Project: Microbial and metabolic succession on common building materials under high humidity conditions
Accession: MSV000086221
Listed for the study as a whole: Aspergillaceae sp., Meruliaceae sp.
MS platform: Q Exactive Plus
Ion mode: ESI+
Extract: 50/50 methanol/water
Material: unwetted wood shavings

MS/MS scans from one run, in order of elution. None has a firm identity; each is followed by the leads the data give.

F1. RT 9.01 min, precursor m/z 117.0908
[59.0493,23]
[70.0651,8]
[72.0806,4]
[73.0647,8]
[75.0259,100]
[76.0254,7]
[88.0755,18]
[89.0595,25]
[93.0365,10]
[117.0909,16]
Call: Composition C6H13O2+; not identified further. Another ion of the same compound would help confirm this. Much of the strong signal is not assigned to this ion.

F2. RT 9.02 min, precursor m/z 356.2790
[118.0774,18] [C9H10+•]
[137.0595,10] [C8H9O2+]
[160.0756,21] [C10H10NO+ loss of C10H28O3]
[160.1244,9]
[161.0958,100] [C11H13O+ loss of C9H25NO3]
[162.0990,4]
[176.1193,33] [C12H16O+•]
[177.0906,42] [C11H13O2+ loss of C9H25NO2]
[198.1129,4] [C10H16NO3+ loss of C10H22O]
[249.1845,95]
[250.1891,10]
Call: Best ion formula, uncertain: C20H38NO4+. Confidence 0.78.

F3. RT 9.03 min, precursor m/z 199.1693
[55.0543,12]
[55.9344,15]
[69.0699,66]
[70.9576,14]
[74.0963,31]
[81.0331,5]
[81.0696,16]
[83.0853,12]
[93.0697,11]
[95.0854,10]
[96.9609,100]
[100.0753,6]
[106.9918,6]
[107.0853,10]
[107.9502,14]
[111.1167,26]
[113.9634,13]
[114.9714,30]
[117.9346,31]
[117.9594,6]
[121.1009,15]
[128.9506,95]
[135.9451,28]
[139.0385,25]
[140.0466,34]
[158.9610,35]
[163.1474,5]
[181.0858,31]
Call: Likely formula C12H22O2 ([M+H]+, ion C12H23O2+). Much of the strong signal is not assigned to this ion.

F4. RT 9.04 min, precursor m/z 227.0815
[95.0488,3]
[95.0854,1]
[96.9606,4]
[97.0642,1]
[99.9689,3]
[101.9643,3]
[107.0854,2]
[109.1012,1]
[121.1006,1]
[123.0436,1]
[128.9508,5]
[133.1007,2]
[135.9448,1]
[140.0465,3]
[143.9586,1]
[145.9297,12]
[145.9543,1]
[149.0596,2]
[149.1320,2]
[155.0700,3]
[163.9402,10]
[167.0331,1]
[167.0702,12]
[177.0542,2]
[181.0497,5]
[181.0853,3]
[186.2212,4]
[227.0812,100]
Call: Low-mass fragments fit 133.1007 C10H13+, 121.1006 C9H13+, 109.1012 C8H13+, 107.0854 C8H11+, 95.0854 C7H11+.

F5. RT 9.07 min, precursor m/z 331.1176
[63.9654,5]
[75.0257,6]
[91.0541,91] [C7H7+]
[92.0577,7]
[98.9840,68]
[114.1276,53]
[114.1350,7]
[137.0596,19] [C8H9O2+ loss of C10H10O4]
[147.0436,9] [C9H7O2+ loss of C9H12O4]
[149.0234,58] [C8H5O3+ loss of C10H14O3]
[149.0597,55] [C9H9O2+ loss of C9H10O4]
[150.0273,7]
[151.0392,13] [C8H7O3+ loss of C10H12O3]
[151.0748,100] [C9H11O2+ loss of C9H8O4]
[160.0759,45]
[173.1340,10]
[179.0336,8] [C9H7O4+ loss of C9H12O2]
[181.0494,8] [C9H9O4+ loss of C9H10O2]
[207.0661,14]
[239.0670,12]
Call: Likely formula C18H18O6 ([M+H]+, ion C18H19O6+). A better scan would help confirm this. Confidence 0.83.

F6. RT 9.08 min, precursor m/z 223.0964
[97.9685,6]
[113.9635,12]
[141.9584,15]
[147.0436,6] [C9H7O2+ loss of C3H8O2]
[149.0231,100] [C8H5O3+ loss of C4H10O]
[150.0266,5]
[161.0593,9] [C10H9O2+ loss of C2H6O2]
[177.0542,9] [C10H9O3+ loss of C2H6O]
Call: Tentatively Diethyl phthalate, CCOC(=O)c1ccccc1C(=O)OCC (C12H14O4, [M+H]+). Likely class: Benzene and substituted derivatives. Confidence 0.63.
Possible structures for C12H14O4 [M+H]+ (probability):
  0.63 Diethyl phthalate, CCOC(=O)c1ccccc1C(=O)OCC
  0.37 not listed

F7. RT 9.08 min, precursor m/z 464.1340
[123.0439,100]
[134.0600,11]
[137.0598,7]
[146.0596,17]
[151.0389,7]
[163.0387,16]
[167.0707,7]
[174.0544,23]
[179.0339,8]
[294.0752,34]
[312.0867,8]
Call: Candidate ion formulas, none certain: C25H22NO8+ (93% of fragment height). If C25H22NO8+: peaks explained: 312.0867 C17H14NO5+, 294.0752 C17H12NO4+, 179.0339 C9H7O4+, 174.0544 C10H8NO2+, 167.0707 C9H11O3+, 163.0387 C9H7O3+, 151.0389 C8H7O3+, 146.0596 C9H8NO+, 137.0598 C8H9O2+, 134.0600 C8H8NO+, 123.0439 C7H7O2+.

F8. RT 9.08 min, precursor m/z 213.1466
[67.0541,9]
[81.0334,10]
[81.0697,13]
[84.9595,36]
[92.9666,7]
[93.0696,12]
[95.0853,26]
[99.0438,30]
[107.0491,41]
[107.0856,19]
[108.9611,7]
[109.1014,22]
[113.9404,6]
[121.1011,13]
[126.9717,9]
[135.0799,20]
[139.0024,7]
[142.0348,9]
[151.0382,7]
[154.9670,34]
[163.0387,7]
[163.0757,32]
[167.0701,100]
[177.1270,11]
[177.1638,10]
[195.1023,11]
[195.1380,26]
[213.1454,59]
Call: Best ion formula, uncertain: C10H22NaO3+. Another ion of the same compound would help confirm this.

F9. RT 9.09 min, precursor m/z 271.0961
[91.0541,4] [C7H7+ loss of C9H8O4]
[119.0490,5] [C8H7O+ loss of C8H8O3]
[153.0696,9] [C12H9+ loss of C4H6O4]
[155.0855,9] [C12H11+ loss of C4H4O4]
[160.0755,17]
[165.0698,36] [C13H9+ loss of C3H6O4]
[183.0802,43] [C13H11O+ loss of C3H4O3]
[193.0636,16] [C14H9O+ loss of C2H6O3]
[201.0664,9]
[211.0748,52] [C14H11O2+ loss of C2H4O2]
[221.0597,15] [C15H9O2+ loss of CH6O2]
[239.0712,10]
[253.0966,100]
[254.1014,9]
[271.0947,29] [C16H15O4+ (precursor)]
Call: Composition C16H15O4+; not identified further. Confidence 0.94.

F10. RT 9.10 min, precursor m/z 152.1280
[59.0493,5] [C3H7O+ loss of C3H11NO2]
[73.0647,100] [C4H9O+ loss of C2H9NO2]
[74.0681,4]
[89.0596,54] [C4H9O2+ loss of C2H9NO]
[93.0698,4]
[117.0909,19] [C6H13O2+ loss of H2O + NH3]
[125.0596,7]
[135.1013,39] [C6H15O3+ loss of NH3]
Call: Tentatively 2-(2-Ethoxyethoxy)ethanol, CCOCCOCCO (C6H14O3, [M+NH4]+). Likely class: Organooxygen compounds. Confidence 0.54.
Possible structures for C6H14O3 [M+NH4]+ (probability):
  0.54 2-(2-Ethoxyethoxy)ethanol, CCOCCOCCO
  0.46 not listed

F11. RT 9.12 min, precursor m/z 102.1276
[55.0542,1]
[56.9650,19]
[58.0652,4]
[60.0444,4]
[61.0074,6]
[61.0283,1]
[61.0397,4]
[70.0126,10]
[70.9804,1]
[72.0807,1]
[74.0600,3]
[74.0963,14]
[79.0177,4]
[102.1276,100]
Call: Composition C6H16N+; not identified further.

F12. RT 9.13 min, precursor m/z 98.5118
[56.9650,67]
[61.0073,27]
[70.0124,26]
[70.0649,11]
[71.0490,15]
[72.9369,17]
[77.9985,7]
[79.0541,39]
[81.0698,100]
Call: No annotation.

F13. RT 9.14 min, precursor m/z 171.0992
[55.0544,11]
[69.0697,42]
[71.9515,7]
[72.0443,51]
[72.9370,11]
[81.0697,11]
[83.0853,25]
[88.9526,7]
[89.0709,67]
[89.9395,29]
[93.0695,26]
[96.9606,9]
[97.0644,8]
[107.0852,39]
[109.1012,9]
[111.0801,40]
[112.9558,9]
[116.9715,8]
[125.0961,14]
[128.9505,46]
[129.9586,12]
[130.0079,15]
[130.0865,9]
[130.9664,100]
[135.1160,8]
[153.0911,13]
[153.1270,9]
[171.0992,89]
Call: Low-mass fragments fit 130.0865 C6H12NO2+.

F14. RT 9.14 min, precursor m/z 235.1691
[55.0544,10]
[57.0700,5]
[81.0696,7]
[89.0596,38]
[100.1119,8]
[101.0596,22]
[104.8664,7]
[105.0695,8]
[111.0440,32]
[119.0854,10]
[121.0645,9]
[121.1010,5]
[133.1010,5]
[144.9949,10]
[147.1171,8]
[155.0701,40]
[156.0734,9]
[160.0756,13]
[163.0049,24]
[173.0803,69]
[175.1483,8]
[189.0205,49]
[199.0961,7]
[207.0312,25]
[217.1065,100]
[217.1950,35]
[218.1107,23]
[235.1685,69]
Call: Best ion formula, uncertain: C15H23O2+. Much of the strong signal is not assigned to this ion.

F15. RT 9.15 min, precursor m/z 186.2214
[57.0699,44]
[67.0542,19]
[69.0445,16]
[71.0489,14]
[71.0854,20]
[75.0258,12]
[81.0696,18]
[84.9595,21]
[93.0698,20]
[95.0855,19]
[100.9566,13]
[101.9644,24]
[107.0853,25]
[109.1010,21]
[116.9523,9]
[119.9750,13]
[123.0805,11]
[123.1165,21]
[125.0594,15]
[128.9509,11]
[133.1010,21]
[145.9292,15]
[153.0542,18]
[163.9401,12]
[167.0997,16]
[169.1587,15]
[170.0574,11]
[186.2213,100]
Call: Composition C12H28N+; not identified further. Much of the strong signal is not assigned to this ion.

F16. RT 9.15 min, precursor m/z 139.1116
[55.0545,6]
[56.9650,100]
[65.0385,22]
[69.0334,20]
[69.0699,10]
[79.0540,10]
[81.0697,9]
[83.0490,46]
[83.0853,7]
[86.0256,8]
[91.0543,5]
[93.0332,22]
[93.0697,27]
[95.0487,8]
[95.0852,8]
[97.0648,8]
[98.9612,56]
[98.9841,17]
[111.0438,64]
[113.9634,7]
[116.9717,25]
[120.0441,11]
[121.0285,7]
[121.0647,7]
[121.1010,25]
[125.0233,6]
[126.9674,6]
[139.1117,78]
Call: Composition C9H15O+; not identified further.

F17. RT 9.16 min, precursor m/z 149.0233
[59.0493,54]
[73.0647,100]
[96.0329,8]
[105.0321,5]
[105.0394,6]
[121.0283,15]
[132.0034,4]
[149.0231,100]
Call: Composition C8H5O3+; not identified further. May be an in-source fragment. Much of the strong signal is not assigned to this ion.

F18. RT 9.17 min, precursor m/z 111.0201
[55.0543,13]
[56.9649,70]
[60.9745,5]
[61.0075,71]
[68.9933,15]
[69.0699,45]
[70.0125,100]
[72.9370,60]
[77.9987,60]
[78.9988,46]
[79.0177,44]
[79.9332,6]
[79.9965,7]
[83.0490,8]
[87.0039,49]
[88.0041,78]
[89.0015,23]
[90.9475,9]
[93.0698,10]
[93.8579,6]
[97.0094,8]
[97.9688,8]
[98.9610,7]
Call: No annotation.

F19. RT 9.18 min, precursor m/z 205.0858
[57.0700,7] [C4H9+ loss of C8H4O3]
[81.0696,5] [C6H9+ loss of C6H4O3]
[87.0440,8] [C4H7O2+ loss of C8H6O]
[95.0852,6]
[96.9606,7]
[107.0857,5] [C8H11+ loss of C4H2O3]
[109.1010,6]
[135.1168,4]
[145.9298,14]
[149.0231,100] [C8H5O3+ loss of C4H8]
[149.1320,14]
[160.0756,29]
[163.9399,20]
[178.0498,5]
[205.0854,4] [C12H13O3+ (precursor)]
Call: Best ion formula, uncertain: C12H13O3+. Confidence 0.89.
Possible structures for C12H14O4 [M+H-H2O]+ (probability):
  0.24 Diethyl phthalate, CCOC(=O)c1ccccc1C(=O)OCC
  0.10 Monobutyl phthalate, CCCCOC(=O)c1ccccc1C(=O)O
  0.66 not listed
